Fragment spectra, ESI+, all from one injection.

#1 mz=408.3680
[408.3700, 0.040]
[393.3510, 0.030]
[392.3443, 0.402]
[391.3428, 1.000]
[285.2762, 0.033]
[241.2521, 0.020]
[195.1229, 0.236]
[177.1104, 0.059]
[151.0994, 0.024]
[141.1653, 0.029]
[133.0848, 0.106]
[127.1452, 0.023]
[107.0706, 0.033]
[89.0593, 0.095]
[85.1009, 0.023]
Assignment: [M+NH4]+ of C22H46O5; a weak lead is 2-[2-[2-(2-tetradecoxyethoxy)ethoxy]ethoxy]ethanol, CCCCCCCCCCCCCCOCCOCCOCCOCCO or something close to it. Class: Organooxygen compounds. (p = 0.60). tR 7.7 min.
Annotated peaks: 408.3700: C22H50NO5+ precursor; 391.3428: C22H47O5+ (NH3 lost); 195.1229: C8H19O5+
Ranked candidates for C22H46O5 [M+NH4]+: 2-[2-[2-(2-tetradecoxyethoxy)ethoxy]ethoxy]ethanol, CCCCCCCCCCCCCCOCCOCCOCCOCCO 0.60; none of these 0.40

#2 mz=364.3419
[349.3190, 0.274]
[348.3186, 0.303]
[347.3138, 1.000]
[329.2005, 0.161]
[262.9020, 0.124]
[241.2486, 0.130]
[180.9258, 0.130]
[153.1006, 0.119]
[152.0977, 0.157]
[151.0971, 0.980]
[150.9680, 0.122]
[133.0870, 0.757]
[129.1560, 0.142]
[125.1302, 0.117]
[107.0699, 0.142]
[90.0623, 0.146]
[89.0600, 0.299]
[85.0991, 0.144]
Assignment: Likely formula C20H42O4 ([M+NH4]+, ion C20H46NO4+). (p = 0.75). tR 7.7 min.
Annotated peaks: 347.3138: C20H43O4+ (NH3 lost); 151.0971: C6H15O4+; 107.0699: C4H11O3+
Ranked candidates for C20H42O4 [M+NH4]+: 2-[2-(2-tetradecoxyethoxy)ethoxy]ethanol, CCCCCCCCCCCCCCOCCOCCOCCO 0.44; none of these 0.56

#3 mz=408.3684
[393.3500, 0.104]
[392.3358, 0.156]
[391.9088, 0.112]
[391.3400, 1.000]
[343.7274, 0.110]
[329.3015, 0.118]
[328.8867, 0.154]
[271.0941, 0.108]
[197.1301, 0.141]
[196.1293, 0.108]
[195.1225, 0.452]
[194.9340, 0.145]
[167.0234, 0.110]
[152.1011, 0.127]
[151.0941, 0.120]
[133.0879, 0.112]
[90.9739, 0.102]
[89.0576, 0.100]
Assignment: Ion formula probably C22H50NO5+. tR 7.7 min.

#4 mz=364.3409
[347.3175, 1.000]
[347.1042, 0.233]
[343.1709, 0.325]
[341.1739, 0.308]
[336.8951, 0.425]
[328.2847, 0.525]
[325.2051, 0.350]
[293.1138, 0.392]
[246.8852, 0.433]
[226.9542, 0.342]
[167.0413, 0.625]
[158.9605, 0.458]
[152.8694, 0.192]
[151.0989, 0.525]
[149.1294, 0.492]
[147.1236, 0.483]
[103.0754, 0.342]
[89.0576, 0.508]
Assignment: Ion formula probably C20H46NO4+. This scan alone may not settle the call. Much of the strong signal is not assigned to this ion. tR 7.7 min.

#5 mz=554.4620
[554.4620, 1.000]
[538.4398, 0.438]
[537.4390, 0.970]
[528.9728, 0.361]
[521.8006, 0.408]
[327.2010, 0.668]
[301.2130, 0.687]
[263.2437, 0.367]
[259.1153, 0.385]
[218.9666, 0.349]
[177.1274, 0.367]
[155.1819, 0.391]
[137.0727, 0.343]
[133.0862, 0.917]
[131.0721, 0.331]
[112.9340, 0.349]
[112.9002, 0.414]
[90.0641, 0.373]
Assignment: Composition C29H64NO8+; not identified further. This scan alone may not settle the call. tR 7.9 min.

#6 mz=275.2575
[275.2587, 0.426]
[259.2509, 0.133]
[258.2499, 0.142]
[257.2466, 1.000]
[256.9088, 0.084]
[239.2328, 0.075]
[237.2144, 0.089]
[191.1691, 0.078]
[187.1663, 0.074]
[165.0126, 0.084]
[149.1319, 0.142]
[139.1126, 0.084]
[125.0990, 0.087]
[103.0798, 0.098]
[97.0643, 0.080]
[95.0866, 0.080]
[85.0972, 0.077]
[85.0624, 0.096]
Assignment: Ion formula probably C16H35O3+. (p = 0.58). tR 7.9 min.
Annotated peaks: 275.2587: C16H35O3+ precursor; 257.2466: C16H33O2+ (H2O lost); 149.1319: C11H17+; 139.1126: C9H15O+; 97.0643: C6H9O+; 95.0866: C7H11+

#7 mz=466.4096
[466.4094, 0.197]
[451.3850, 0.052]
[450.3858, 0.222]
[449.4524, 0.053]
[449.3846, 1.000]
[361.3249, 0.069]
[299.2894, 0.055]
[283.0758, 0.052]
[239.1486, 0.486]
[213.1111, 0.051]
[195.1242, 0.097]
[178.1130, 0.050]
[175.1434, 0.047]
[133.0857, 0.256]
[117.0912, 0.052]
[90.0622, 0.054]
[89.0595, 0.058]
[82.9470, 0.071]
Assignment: Likely formula C25H52O6 ([M+NH4]+, ion C25H56NO6+). (p = 0.76). tR 7.9 min.
Annotated peaks: 466.4094: C25H56NO6+ precursor; 449.3846: C25H53O6+ (NH3 lost); 239.1486: C10H23O6+; 195.1242: C8H19O5+; 117.0912: C6H13O2+
Ranked candidates for C25H52O6 [M+NH4]+: CCCCCCCCCCCCCCCOCCOCCOCCOCCOCCO 0.48; CC(C)CCCC(C)CCCC(C)CCOCCOCCOCCOCCOCCO 0.04; none of these 0.48

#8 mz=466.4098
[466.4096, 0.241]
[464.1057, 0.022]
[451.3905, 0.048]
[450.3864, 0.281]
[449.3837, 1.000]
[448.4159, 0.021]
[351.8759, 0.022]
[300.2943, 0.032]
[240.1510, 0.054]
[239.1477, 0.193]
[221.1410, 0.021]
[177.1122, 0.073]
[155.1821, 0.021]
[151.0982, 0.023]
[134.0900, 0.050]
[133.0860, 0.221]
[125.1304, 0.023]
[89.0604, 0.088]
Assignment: [M+NH4]+ of C25H52O6; a weak lead is CCCCCCCCCCCCCCCOCCOCCOCCOCCOCCO or something close to it. (p = 0.56). tR 8.0 min.
Annotated peaks: 466.4096: C25H56NO6+ precursor; 449.3837: C25H53O6+ (NH3 lost); 239.1477: C10H23O6+
Ranked candidates for C25H52O6 [M+NH4]+: CCCCCCCCCCCCCCCOCCOCCOCCOCCOCCO 0.56; none of these 0.44

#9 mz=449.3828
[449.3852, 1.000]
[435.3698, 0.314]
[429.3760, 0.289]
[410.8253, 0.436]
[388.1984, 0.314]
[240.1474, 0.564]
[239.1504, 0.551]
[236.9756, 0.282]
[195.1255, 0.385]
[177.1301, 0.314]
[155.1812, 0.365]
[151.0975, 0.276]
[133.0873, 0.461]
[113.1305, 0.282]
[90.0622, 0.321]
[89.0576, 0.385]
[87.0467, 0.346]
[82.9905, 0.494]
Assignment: Ion formula probably C25H53O6+. This scan alone may not settle the call. Much of the strong signal is not assigned to this ion. tR 8.0 min.

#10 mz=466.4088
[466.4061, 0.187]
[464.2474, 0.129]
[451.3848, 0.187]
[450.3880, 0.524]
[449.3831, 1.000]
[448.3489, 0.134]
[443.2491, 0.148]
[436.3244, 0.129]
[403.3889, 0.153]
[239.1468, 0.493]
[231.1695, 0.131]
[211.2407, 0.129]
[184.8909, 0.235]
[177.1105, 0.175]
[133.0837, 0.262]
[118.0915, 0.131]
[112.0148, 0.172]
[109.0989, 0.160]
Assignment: Composition C25H56NO6+; not identified further. This scan alone may not settle the call. tR 8.0 min.

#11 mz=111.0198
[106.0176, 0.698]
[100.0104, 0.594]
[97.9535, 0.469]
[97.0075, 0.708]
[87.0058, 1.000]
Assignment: Ion formula probably C2H8O3P+. This scan alone may not settle the call. Much of the strong signal is not assigned to this ion. tR 8.0 min.

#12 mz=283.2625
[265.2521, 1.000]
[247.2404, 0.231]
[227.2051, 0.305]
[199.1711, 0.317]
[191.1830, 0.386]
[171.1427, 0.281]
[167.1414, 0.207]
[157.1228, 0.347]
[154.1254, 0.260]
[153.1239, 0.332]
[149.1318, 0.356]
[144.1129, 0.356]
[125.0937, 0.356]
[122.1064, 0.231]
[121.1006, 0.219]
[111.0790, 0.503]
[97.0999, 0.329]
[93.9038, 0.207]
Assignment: Composition C18H35O2+; not identified further. Possibly formed in the source. tR 8.0 min.

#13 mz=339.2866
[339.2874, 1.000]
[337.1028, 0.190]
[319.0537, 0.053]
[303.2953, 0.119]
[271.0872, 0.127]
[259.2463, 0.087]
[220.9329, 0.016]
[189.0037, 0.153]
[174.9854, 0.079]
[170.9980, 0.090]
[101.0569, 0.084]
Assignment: Ion formula probably C19H40NaO3+. This ion alone may not settle the call. tR 8.0 min.

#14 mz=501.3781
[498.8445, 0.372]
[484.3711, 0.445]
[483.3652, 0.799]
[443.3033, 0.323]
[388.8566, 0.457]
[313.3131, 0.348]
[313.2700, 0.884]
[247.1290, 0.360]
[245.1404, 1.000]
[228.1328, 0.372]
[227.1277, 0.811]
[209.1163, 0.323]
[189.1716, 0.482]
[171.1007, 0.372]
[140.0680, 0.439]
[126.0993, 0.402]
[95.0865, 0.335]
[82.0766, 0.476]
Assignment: Composition C28H53O7+; not identified further. This ion alone may not settle the call. Much of the strong signal is not assigned to this ion. tR 8.1 min.

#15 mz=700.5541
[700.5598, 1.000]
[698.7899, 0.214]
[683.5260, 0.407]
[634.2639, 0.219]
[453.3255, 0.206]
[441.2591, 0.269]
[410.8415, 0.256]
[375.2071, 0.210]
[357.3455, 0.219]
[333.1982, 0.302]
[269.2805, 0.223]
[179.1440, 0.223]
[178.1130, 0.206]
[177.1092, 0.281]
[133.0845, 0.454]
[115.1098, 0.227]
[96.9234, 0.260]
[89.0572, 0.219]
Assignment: Ion formula probably C36H78NO11+. This scan alone may not settle the call. Much of the strong signal is not assigned to this ion. tR 8.2 min.

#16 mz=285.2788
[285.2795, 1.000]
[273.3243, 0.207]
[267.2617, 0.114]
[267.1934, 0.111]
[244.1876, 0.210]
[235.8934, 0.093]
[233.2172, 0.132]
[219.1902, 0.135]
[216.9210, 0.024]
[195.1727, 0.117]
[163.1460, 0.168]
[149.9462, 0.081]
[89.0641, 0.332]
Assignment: Ion formula probably C18H37O2+. This scan alone may not settle the call. Much of the strong signal is not assigned to this ion. tR 8.5 min.

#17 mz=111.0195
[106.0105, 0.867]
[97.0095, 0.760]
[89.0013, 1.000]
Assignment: Ion formula probably C2H8O3P+. This scan alone may not settle the call. Much of the strong signal is not assigned to this ion. tR 8.6 min.

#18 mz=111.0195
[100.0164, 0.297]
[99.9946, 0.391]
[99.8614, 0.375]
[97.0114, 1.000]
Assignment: Ion formula probably C2H8O3P+. This scan alone may not settle the call. Much of the strong signal is not assigned to this ion. tR 8.7 min.

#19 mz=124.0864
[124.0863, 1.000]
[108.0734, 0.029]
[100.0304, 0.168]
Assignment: Ion formula probably C6H10N3+. This scan alone may not settle the call. tR 8.7 min.

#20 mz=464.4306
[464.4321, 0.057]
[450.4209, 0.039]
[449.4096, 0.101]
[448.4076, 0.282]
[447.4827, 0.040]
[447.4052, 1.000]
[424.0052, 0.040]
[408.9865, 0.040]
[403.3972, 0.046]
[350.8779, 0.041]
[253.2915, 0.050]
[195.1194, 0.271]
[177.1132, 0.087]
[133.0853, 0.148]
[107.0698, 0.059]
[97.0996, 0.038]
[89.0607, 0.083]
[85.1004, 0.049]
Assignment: Likely formula C26H54O5 ([M+NH4]+, ion C26H58NO5+). This scan alone may not settle the call. (p = 0.70). tR 8.9 min.
Annotated peaks: 464.4321: C26H58NO5+ precursor; 447.4052: C26H55O5+ (NH3 lost); 107.0698: C4H11O3+; 85.1004: C6H13+
Ranked candidates for C26H54O5 [M+NH4]+: 2-[2-[2-(2-octadecoxyethoxy)ethoxy]ethoxy]ethanol, CCCCCCCCCCCCCCCCCCOCCOCCOCCOCCO 0.24; none of these 0.76

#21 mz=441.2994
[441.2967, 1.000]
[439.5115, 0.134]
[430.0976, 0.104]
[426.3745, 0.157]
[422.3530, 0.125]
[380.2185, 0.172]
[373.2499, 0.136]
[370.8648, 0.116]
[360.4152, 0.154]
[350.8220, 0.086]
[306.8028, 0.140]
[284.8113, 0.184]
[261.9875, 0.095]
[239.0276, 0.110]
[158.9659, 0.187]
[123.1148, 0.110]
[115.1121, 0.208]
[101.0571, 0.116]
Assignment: Ion formula probably C26H42NaO4+. This ion alone may not settle the call. tR 9.0 min.

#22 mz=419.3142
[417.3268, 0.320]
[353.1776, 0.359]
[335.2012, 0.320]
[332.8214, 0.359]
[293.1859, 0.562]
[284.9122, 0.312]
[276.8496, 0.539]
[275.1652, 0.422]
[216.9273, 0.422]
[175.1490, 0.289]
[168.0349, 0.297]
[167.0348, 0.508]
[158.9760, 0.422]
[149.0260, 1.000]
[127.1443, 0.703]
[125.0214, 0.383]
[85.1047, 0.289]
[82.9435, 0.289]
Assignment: Ion formula probably C26H43O4+. This scan alone may not settle the call. Much of the strong signal is not assigned to this ion. tR 9.1 min.

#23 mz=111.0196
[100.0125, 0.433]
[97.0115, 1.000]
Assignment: Ion formula probably C2H8O3P+. This scan alone may not settle the call. tR 9.1 min.

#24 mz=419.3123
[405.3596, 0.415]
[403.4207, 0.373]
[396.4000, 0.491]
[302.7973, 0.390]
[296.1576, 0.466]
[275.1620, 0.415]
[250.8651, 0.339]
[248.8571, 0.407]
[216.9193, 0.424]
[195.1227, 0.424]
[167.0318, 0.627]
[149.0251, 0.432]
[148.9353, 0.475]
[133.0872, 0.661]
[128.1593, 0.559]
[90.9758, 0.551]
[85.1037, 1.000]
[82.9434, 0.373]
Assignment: Ion formula probably C26H43O4+. This scan alone may not settle the call. Much of the strong signal is not assigned to this ion. tR 9.1 min.

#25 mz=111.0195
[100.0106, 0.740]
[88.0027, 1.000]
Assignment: Ion formula probably C2H8O3P+. This scan alone may not settle the call. tR 9.1 min.

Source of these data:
Source: Homo sapiens
MS platform: maXis
Material: skin swab, Arm
Time: week 8.5
Treatment: personal products resumed
Method: C18 positive ESI, maXis Q-TOF
Clinical group: healthy
Study: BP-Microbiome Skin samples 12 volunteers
